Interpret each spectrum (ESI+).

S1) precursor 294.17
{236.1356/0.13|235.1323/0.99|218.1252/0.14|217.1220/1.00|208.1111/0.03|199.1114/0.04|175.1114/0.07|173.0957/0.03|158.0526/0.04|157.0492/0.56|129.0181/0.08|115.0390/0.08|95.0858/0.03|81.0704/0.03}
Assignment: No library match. No confident formula. By mass alone: 157.0492 C7H9O4+, 129.0181 C5H5O4+, 115.0390 C5H7O3+. Observed at 40.5 min.

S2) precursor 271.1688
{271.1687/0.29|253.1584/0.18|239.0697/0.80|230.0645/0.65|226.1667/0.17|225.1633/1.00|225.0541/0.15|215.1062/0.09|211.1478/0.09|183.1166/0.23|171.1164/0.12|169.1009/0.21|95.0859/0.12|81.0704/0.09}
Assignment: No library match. No confident formula. By mass alone: 171.1164 C13H15+, 169.1009 C13H13+, 95.0859 C7H11+. Observed at 42.2 min.

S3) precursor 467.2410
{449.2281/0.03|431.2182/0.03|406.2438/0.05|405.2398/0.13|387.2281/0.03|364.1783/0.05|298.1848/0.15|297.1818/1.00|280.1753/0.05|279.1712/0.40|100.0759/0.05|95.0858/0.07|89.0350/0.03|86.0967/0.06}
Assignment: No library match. No confident formula. By mass alone: 100.0759 C5H10NO+, 95.0858 C7H11+, 86.0967 C5H12N+. Observed at 41.9 min.

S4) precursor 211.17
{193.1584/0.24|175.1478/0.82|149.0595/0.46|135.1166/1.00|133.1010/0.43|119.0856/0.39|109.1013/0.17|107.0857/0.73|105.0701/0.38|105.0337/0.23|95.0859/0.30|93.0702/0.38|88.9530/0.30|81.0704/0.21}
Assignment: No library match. No confident formula. By mass alone: 135.1166 C10H15+, 109.1013 C8H13+, 107.0857 C8H11+, 95.0859 C7H11+, 93.0702 C7H9+. Observed at 41.4 min.

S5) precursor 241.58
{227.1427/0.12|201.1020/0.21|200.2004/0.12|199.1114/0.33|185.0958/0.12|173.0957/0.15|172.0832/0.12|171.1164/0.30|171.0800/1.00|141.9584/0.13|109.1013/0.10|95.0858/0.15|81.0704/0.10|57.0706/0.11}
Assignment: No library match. No confident formula. Observed at 41.6 min.

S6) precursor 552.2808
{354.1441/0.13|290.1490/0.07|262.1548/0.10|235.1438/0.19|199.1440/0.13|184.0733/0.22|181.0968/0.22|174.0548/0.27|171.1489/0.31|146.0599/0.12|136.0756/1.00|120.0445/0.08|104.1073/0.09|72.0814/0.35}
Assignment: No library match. No confident formula. By mass alone: 171.1489 C9H19N2O+, 136.0756 C8H10NO+, 104.1073 C5H14NO+. Commonly read as 136.0756 (tyrosine immonium), though other structures fit. Observed at 42.1 min.

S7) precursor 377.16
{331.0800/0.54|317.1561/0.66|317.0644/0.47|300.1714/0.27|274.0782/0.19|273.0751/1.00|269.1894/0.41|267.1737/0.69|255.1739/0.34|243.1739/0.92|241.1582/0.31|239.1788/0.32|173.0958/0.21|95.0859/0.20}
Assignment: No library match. No confident formula. By mass alone: 95.0859 C7H11+. Observed at 41.5 min.

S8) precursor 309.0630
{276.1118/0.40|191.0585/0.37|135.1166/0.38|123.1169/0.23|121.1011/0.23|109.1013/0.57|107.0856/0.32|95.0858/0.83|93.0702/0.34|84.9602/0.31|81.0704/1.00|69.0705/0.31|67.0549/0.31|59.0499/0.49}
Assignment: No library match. No confident formula. By mass alone: 123.1169 C9H15+, 109.1013 C8H13+, 107.0856 C8H11+, 95.0858 C7H11+, 93.0702 C7H9+. Observed at 42.2 min.

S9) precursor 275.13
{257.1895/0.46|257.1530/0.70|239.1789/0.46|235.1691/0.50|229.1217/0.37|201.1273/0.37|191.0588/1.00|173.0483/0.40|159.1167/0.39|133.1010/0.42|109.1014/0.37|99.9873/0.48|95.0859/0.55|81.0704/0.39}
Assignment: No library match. No confident formula. By mass alone: 159.1167 C12H15+, 133.1010 C10H13+, 109.1014 C8H13+, 95.0859 C7H11+. Observed at 41.3 min.

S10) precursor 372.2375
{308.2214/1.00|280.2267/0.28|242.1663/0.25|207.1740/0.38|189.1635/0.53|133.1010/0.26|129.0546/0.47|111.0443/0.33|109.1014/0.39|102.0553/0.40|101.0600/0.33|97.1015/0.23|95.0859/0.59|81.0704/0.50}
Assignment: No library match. No confident formula. By mass alone: 133.1010 C10H13+, 129.0546 C6H9O3+, 111.0443 C6H7O2+, 109.1014 C8H13+, 102.0553 C4H8NO2+, 101.0600 C5H9O2+, 97.1015 C7H13+, 95.0859 C7H11+. Observed at 40.5 min.

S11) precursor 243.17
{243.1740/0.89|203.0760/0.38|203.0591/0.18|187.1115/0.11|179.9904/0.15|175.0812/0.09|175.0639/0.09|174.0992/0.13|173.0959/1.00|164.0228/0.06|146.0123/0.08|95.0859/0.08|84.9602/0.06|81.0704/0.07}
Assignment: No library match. No confident formula. By mass alone: 95.0859 C7H11+. Observed at 41.7 min.

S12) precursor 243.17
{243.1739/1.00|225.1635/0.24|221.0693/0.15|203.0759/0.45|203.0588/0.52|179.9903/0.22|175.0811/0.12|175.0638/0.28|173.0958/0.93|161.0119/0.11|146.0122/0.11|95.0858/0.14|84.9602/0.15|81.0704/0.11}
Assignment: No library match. No confident formula. By mass alone: 95.0858 C7H11+. Observed at 42.1 min.

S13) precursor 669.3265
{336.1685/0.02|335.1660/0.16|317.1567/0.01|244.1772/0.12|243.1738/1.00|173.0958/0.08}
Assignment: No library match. No confident formula. Observed at 40.5 min.

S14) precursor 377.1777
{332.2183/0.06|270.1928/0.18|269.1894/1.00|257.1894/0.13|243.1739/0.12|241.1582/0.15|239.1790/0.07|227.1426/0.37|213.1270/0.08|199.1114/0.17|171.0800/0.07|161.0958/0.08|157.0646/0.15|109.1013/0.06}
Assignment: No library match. No confident formula. By mass alone: 109.1013 C8H13+. Observed at 40.5 min.

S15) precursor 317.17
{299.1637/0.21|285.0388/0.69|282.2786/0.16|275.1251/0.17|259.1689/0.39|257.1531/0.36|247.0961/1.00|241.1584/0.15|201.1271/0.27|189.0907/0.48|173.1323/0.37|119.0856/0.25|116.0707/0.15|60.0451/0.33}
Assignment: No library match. No confident formula. By mass alone: 119.0856 C9H11+, 116.0707 C5H10NO2+. Observed at 41.4 min.

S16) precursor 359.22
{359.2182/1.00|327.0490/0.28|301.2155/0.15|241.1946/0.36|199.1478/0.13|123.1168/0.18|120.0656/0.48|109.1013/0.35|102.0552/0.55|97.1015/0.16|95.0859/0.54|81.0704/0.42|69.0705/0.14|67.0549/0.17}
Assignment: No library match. No confident formula. By mass alone: 123.1168 C9H15+, 120.0656 C4H10NO3+, 109.1013 C8H13+, 102.0552 C4H8NO2+, 97.1015 C7H13+, 95.0859 C7H11+. Observed at 41.2 min.

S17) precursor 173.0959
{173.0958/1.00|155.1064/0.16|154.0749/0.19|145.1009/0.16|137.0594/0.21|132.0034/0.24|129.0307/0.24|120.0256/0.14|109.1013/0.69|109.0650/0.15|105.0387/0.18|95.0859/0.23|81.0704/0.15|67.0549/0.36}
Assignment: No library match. No confident formula. By mass alone: 145.1009 C11H13+, 109.1013 C8H13+, 95.0859 C7H11+. Observed at 40.4 min.

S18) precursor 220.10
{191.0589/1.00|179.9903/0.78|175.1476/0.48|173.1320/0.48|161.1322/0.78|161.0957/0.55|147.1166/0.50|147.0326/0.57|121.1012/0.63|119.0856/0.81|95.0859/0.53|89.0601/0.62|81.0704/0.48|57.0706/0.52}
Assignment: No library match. No confident formula. By mass alone: 173.1320 C13H17+, 147.1166 C11H15+, 95.0859 C7H11+, 89.0601 C4H9O2+. Commonly read as 89.0601 (polyethylene glycol unit), though other structures fit. Observed at 40.4 min.

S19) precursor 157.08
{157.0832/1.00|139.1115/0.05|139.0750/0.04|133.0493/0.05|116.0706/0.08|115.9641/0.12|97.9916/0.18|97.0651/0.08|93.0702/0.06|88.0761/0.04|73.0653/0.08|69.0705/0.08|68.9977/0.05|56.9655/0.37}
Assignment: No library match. No confident formula. By mass alone: 93.0702 C7H9+. Observed at 40.6 min.

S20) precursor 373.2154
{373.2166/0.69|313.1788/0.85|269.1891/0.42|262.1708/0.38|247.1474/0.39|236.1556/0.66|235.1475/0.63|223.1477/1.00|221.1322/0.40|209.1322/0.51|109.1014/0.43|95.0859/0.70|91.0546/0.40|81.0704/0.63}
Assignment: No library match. No confident formula. By mass alone: 109.1014 C8H13+, 95.0859 C7H11+, 91.0546 C7H7+. Commonly read as 91.0546 (benzyl or tropylium), though other structures fit. Observed at 41.1 min.

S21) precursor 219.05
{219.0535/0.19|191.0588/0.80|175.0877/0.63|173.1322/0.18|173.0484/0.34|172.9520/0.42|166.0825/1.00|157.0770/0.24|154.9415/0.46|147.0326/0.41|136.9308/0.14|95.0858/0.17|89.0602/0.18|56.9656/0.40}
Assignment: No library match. No confident formula. Observed at 41.5 min.

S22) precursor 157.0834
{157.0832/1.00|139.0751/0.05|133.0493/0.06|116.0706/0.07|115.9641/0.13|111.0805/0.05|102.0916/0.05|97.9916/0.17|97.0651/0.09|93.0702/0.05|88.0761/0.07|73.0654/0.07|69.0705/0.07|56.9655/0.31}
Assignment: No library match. No confident formula. By mass alone: 116.0706 C5H10NO2+, 88.0761 C4H10NO+. Observed at 41.6 min.

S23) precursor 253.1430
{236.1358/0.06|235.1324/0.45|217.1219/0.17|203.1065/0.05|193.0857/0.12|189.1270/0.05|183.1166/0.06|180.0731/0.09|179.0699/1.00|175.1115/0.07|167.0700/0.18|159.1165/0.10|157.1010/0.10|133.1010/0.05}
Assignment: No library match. No confident formula. By mass alone: 159.1165 C12H15+, 133.1010 C10H13+. Observed at 41.3 min.

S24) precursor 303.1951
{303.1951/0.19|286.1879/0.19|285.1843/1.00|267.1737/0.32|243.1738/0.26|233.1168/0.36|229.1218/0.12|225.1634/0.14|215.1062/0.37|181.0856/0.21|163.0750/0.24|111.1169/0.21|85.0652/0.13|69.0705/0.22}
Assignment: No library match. No confident formula. By mass alone: 111.1169 C8H15+. Observed at 41.2 min.

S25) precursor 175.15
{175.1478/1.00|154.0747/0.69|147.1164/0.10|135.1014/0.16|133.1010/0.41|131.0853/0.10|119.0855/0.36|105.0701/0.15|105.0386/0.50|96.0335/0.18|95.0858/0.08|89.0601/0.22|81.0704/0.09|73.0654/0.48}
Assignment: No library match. No confident formula. By mass alone: 119.0855 C9H11+, 105.0701 C8H9+, 95.0858 C7H11+. Observed at 41.4 min.

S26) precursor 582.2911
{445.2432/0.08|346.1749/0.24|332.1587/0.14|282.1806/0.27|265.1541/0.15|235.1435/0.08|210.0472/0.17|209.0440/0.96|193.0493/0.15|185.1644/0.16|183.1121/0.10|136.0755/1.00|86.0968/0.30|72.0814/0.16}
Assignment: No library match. No confident formula. By mass alone: 136.0755 C8H10NO+. Commonly read as 136.0755 (tyrosine immonium), though other structures fit. Observed at 41.5 min.

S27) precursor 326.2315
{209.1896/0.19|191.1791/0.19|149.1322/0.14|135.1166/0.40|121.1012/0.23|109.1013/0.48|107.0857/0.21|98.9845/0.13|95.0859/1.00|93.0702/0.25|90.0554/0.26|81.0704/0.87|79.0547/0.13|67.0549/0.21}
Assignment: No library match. No confident formula. By mass alone: 149.1322 C11H17+, 135.1166 C10H15+, 109.1013 C8H13+, 107.0857 C8H11+, 95.0859 C7H11+, 93.0702 C7H9+. Observed at 42.0 min.

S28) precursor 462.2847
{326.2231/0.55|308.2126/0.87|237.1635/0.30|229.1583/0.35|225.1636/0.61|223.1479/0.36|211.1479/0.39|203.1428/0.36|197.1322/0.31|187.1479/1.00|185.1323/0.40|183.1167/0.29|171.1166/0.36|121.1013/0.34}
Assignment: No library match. No confident formula. By mass alone: 171.1166 C13H15+. Observed at 42.0 min.

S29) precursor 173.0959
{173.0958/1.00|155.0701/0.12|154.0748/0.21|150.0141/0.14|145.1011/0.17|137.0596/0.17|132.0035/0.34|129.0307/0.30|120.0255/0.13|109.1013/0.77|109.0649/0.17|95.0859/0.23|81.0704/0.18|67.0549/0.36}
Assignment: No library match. No confident formula. By mass alone: 145.1011 C11H13+, 109.1013 C8H13+, 95.0859 C7H11+. Observed at 40.8 min.

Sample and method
Organism: Aspergillus wentii
Acquired on: Q Exactive
Study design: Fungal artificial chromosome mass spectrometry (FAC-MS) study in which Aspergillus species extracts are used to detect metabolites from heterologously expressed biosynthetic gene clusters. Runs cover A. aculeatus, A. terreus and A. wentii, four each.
Title: FAC-MS A terreus
Tags: FAC-MS
